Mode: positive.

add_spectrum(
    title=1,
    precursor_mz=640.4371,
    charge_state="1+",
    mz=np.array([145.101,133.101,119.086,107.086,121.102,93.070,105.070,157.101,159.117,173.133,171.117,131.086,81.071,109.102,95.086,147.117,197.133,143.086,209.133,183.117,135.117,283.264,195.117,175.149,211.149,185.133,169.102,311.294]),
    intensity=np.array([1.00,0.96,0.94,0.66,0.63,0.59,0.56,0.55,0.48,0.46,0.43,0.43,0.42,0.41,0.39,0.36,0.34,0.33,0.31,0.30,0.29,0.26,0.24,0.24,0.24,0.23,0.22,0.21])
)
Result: Small ions: 173.133 C13H17+, 171.117 C13H15+, 169.102 C13H13+, 159.117 C12H15+, 157.101 C12H13+, 147.117 C11H15+, 145.101 C11H13+, 143.086 C11H11+, 131.086 C10H11+, 119.086 C9H11+, 109.102 C8H13+, 107.086 C8H11+, 105.070 C8H9+, 95.086 C7H11+, 93.070 C7H9+. No formula scored well. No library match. Eluted at 482 s.

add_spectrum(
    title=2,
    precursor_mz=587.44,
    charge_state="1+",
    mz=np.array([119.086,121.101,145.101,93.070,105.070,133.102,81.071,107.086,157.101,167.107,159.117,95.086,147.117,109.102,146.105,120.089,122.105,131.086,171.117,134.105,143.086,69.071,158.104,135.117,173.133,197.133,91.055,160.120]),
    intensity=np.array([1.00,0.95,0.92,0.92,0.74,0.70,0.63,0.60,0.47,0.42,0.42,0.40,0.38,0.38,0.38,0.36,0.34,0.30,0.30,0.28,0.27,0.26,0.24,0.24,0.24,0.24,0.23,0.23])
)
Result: Small ions: 173.133 C13H17+, 171.117 C13H15+, 167.107 C10H15O2+, 159.117 C12H15+, 157.101 C12H13+, 147.117 C11H15+, 145.101 C11H13+, 143.086 C11H11+, 131.086 C10H11+, 119.086 C9H11+, 109.102 C8H13+, 107.086 C8H11+, 105.070 C8H9+, 95.086 C7H11+, 93.070 C7H9+, 91.055 C7H7+. Commonly read as 91.055 (benzyl or tropylium), though other structures fit. No formula scored well. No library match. Eluted at 483 s.

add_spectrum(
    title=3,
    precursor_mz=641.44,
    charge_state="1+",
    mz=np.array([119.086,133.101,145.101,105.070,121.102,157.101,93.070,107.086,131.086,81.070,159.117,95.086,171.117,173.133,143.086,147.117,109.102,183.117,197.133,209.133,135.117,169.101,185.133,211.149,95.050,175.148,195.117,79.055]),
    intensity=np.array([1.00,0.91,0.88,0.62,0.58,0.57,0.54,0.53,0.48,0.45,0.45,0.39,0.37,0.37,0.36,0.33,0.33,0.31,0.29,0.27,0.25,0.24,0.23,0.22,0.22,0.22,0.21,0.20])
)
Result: Ion formula probably C42H58NO4+. The selected precursor is its M+1 isotope peak. Eluted at 483 s.

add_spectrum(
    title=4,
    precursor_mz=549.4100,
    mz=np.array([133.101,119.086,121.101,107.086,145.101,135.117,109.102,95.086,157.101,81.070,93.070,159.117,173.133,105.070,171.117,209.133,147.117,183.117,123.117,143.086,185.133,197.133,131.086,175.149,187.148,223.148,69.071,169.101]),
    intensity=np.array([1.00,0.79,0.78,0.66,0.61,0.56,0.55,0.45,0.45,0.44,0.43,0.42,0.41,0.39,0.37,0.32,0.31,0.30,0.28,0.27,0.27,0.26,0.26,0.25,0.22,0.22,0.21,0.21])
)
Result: Small ions: 173.133 C13H17+, 171.117 C13H15+, 169.101 C13H13+, 159.117 C12H15+, 157.101 C12H13+, 147.117 C11H15+, 145.101 C11H13+, 143.086 C11H11+, 131.086 C10H11+, 123.117 C9H15+, 119.086 C9H11+, 109.102 C8H13+, 107.086 C8H11+, 105.070 C8H9+, 95.086 C7H11+, 93.070 C7H9+, 81.070 C6H9+. No formula scored well. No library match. Eluted at 483 s.

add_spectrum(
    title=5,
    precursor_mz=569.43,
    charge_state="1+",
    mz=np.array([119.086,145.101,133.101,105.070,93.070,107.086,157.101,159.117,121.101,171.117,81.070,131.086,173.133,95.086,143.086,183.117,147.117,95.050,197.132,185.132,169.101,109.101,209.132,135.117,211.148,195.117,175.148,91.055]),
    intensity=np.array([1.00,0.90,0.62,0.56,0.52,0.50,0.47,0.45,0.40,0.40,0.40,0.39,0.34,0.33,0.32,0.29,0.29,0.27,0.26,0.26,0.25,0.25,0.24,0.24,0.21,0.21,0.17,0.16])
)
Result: Small ions: 173.133 C13H17+, 171.117 C13H15+, 169.101 C13H13+, 159.117 C12H15+, 157.101 C12H13+, 147.117 C11H15+, 145.101 C11H13+, 143.086 C11H11+, 131.086 C10H11+, 119.086 C9H11+, 109.101 C8H13+, 107.086 C8H11+, 105.070 C8H9+, 95.086 C7H11+, 95.050 C6H7O+, 93.070 C7H9+, 91.055 C7H7+, 81.070 C6H9+. Commonly read as 91.055 (benzyl or tropylium), though other structures fit. No formula scored well. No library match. Eluted at 485 s.

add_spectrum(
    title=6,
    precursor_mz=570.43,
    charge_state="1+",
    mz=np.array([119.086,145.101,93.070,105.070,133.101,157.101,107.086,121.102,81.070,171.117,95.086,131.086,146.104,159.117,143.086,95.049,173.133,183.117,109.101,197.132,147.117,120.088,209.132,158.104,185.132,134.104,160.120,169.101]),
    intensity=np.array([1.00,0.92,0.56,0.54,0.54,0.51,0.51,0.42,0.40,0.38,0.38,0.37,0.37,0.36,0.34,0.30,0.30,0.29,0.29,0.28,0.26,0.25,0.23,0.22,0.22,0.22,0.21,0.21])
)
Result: Small ions: 173.133 C13H17+, 171.117 C13H15+, 169.101 C13H13+, 159.117 C12H15+, 157.101 C12H13+, 147.117 C11H15+, 145.101 C11H13+, 143.086 C11H11+, 131.086 C10H11+, 119.086 C9H11+, 109.101 C8H13+, 107.086 C8H11+, 105.070 C8H9+, 95.086 C7H11+, 95.049 C6H7O+, 93.070 C7H9+, 81.070 C6H9+. No formula scored well. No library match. Eluted at 485 s.

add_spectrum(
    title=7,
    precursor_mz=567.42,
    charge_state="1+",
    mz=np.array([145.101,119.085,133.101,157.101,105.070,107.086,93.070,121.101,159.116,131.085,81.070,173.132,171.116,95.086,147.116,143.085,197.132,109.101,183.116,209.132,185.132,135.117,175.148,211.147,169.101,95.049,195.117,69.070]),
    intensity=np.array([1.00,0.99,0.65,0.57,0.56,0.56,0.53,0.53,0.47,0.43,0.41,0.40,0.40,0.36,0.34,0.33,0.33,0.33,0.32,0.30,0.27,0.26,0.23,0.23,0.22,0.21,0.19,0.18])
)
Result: Small ions: 145.101 C11H13+, 143.085 C11H11+, 131.085 C10H11+, 119.085 C9H11+, 109.101 C8H13+, 107.086 C8H11+, 105.070 C8H9+, 95.086 C7H11+, 95.049 C6H7O+, 93.070 C7H9+, 81.070 C6H9+, 69.070 C5H9+. No formula scored well. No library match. Eluted at 485 s.

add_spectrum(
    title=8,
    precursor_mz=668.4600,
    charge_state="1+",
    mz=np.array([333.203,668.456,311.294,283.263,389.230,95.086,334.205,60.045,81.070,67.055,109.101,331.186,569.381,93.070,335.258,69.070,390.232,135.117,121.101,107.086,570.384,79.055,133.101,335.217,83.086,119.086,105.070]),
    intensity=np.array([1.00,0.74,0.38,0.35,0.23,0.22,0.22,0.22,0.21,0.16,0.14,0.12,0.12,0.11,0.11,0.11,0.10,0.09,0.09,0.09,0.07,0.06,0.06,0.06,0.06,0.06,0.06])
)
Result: Small ions: 119.086 C9H11+, 109.101 C8H13+, 107.086 C8H11+, 105.070 C8H9+, 95.086 C7H11+, 93.070 C7H9+, 83.086 C6H11+, 81.070 C6H9+, 79.055 C6H7+, 69.070 C5H9+, 67.055 C5H7+, 60.045 C2H6NO+. No formula scored well. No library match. Eluted at 486 s.

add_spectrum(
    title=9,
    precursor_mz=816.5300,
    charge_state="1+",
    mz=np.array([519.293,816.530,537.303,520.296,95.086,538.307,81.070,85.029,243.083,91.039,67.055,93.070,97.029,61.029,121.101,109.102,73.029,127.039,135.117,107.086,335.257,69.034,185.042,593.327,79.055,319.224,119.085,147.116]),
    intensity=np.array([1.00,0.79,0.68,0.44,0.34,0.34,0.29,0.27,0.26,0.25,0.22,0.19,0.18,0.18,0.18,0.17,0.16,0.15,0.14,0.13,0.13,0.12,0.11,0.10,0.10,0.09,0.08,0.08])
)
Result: Ion C45H76NaO11+, likely [M+Na]+ of C45H76O11; structure open. The selected precursor is its M+1 isotope peak. Eluted at 486 s.

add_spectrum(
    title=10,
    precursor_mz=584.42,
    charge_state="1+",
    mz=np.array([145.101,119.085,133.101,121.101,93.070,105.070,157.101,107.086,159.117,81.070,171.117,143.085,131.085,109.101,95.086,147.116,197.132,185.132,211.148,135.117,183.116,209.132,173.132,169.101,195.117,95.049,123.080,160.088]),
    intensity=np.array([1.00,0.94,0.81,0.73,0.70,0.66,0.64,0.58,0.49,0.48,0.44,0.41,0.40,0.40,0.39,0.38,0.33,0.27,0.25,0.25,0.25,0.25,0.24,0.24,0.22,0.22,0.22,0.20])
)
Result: Small ions: 171.117 C13H15+, 159.117 C12H15+, 157.101 C12H13+, 145.101 C11H13+, 123.080 C8H11O+, 119.085 C9H11+, 109.101 C8H13+, 107.086 C8H11+, 105.070 C8H9+, 95.086 C7H11+, 95.049 C6H7O+, 93.070 C7H9+, 81.070 C6H9+. No formula scored well. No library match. Eluted at 486 s.

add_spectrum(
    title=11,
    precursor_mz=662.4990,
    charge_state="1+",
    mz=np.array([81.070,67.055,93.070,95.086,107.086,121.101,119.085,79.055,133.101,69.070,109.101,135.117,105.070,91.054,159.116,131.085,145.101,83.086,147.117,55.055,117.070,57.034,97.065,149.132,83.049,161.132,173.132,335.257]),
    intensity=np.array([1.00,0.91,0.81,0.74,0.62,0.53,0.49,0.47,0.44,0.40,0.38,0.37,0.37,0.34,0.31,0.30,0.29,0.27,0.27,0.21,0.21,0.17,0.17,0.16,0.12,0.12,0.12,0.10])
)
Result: Small ions: 161.132 C12H17+, 147.117 C11H15+, 131.085 C10H11+, 119.085 C9H11+, 117.070 C9H9+, 109.101 C8H13+, 107.086 C8H11+, 105.070 C8H9+, 97.065 C6H9O+, 95.086 C7H11+, 93.070 C7H9+, 91.054 C7H7+, 83.086 C6H11+, 83.049 C5H7O+, 81.070 C6H9+, 79.055 C6H7+, 69.070 C5H9+, 67.055 C5H7+. Commonly read as 91.054 (benzyl or tropylium), though other structures fit. No formula scored well. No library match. Eluted at 486 s.

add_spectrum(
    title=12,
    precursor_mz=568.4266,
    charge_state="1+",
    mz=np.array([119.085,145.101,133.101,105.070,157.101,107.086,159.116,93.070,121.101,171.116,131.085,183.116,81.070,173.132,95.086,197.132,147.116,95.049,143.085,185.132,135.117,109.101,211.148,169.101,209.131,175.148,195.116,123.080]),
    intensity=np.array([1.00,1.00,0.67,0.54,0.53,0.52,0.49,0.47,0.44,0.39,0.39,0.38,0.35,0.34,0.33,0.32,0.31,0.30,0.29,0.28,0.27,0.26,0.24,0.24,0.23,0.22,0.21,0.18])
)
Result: Small ions: 159.116 C12H15+, 147.116 C11H15+, 145.101 C11H13+, 143.085 C11H11+, 131.085 C10H11+, 123.080 C8H11O+, 119.085 C9H11+, 109.101 C8H13+, 107.086 C8H11+, 105.070 C8H9+, 95.086 C7H11+, 95.049 C6H7O+, 93.070 C7H9+, 81.070 C6H9+. No formula scored well. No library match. Eluted at 487 s.

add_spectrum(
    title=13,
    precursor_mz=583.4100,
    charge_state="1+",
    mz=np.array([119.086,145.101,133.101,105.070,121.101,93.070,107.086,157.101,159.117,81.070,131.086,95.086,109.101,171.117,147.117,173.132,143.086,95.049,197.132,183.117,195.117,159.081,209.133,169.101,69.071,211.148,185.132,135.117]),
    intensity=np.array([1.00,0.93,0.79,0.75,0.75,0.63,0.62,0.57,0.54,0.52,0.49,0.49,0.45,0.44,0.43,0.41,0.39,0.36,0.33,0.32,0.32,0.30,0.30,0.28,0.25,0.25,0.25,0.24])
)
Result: Small ions: 173.132 C13H17+, 171.117 C13H15+, 169.101 C13H13+, 159.117 C12H15+, 157.101 C12H13+, 147.117 C11H15+, 145.101 C11H13+, 143.086 C11H11+, 131.086 C10H11+, 119.086 C9H11+, 109.101 C8H13+, 107.086 C8H11+, 105.070 C8H9+, 95.086 C7H11+, 95.049 C6H7O+, 93.070 C7H9+, 81.070 C6H9+. No formula scored well. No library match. Eluted at 487 s.

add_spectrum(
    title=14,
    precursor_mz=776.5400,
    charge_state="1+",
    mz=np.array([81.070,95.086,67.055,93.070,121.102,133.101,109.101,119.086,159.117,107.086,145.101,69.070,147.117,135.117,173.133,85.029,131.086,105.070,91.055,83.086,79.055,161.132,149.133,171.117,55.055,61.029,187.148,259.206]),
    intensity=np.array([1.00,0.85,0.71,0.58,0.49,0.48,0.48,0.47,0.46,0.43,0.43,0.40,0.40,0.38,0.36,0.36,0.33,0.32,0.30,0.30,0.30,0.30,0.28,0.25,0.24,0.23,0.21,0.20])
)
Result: Small ions: 173.133 C13H17+, 171.117 C13H15+, 161.132 C12H17+, 159.117 C12H15+, 149.133 C11H17+, 147.117 C11H15+, 145.101 C11H13+, 131.086 C10H11+, 119.086 C9H11+, 109.101 C8H13+, 107.086 C8H11+, 105.070 C8H9+, 95.086 C7H11+, 93.070 C7H9+, 91.055 C7H7+, 85.029 C4H5O2+, 83.086 C6H11+, 81.070 C6H9+, 79.055 C6H7+, 69.070 C5H9+, 55.055 C4H7+. Commonly read as 91.055 (benzyl or tropylium), though other structures fit. No formula scored well. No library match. Eluted at 488 s.

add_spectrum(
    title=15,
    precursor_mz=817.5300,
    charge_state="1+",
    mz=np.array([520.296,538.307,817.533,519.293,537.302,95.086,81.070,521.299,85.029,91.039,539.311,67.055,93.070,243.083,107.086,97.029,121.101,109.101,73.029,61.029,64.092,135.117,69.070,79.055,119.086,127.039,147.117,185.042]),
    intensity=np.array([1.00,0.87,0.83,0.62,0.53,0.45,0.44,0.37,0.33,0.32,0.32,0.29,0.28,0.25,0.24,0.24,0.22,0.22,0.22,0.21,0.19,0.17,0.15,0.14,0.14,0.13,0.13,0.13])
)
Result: Small ions: 147.117 C11H15+, 127.039 C6H7O3+, 119.086 C9H11+, 109.101 C8H13+, 107.086 C8H11+, 97.029 C5H5O2+, 95.086 C7H11+, 93.070 C7H9+, 91.039 C3H7O3+, 85.029 C4H5O2+, 81.070 C6H9+, 79.055 C6H7+, 73.029 C3H5O2+, 69.070 C5H9+, 67.055 C5H7+, 61.029 C2H5O2+. No formula scored well. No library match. Eluted at 488 s.

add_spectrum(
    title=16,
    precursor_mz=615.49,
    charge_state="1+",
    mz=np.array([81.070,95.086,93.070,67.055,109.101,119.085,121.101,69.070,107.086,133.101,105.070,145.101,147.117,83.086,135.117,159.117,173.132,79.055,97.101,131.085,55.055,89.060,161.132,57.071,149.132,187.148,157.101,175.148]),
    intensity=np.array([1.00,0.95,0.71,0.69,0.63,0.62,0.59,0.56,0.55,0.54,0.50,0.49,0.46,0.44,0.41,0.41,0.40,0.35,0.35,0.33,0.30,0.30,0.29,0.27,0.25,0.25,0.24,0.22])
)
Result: Ion formula probably C39H65O5+. Eluted at 488 s.

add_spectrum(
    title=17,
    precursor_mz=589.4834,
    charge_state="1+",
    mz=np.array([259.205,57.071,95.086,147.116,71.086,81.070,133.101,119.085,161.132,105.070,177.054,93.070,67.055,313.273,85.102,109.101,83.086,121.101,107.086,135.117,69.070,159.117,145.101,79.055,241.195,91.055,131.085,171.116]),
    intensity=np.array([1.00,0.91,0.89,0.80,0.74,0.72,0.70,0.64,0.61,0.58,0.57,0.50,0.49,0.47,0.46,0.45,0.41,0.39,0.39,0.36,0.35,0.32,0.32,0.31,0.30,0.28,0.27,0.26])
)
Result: Small ions: 171.116 C13H15+, 161.132 C12H17+, 159.117 C12H15+, 147.116 C11H15+, 145.101 C11H13+, 131.085 C10H11+, 119.085 C9H11+, 109.101 C8H13+, 107.086 C8H11+, 105.070 C8H9+, 95.086 C7H11+, 93.070 C7H9+, 91.055 C7H7+, 85.102 C6H13+, 83.086 C6H11+, 81.070 C6H9+, 79.055 C6H7+, 71.086 C5H11+, 69.070 C5H9+, 67.055 C5H7+. Commonly read as 91.055 (benzyl or tropylium), though other structures fit. No formula scored well. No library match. Eluted at 489 s.

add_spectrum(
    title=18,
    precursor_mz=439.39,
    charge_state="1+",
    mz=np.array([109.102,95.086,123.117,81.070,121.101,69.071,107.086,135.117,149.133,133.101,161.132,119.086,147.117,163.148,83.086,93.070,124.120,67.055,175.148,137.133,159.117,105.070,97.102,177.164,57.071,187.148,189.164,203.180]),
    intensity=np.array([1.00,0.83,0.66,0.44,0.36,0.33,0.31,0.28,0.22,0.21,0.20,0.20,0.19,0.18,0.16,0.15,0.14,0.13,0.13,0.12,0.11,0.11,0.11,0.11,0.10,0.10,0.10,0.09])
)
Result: Small ions: 163.148 C12H19+, 161.132 C12H17+, 159.117 C12H15+, 149.133 C11H17+, 147.117 C11H15+, 137.133 C10H17+, 123.117 C9H15+, 119.086 C9H11+, 109.102 C8H13+, 107.086 C8H11+, 105.070 C8H9+, 97.102 C7H13+, 95.086 C7H11+, 93.070 C7H9+, 83.086 C6H11+, 81.070 C6H9+. No formula scored well. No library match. Eluted at 490 s.

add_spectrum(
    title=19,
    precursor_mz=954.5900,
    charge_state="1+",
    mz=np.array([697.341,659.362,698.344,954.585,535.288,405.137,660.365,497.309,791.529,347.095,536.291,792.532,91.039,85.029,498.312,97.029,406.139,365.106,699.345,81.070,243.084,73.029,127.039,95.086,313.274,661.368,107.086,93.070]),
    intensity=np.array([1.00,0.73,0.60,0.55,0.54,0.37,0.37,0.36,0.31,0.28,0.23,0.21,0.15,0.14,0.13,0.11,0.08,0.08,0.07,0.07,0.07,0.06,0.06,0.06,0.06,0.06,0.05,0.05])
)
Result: Small ions: 127.039 C6H7O3+, 107.086 C8H11+, 97.029 C5H5O2+, 95.086 C7H11+, 93.070 C7H9+, 91.039 C3H7O3+, 85.029 C4H5O2+, 81.070 C6H9+. No formula scored well. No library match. Eluted at 490 s.

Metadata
Organism or sample type: Euphorbiaceae
Mass spectrometer: Q-Exactive Plus
Preparation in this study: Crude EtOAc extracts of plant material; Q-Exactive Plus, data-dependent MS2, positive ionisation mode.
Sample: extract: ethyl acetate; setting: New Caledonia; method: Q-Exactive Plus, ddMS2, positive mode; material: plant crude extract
Dataset: New Caledonian Euphorbiaceae part1
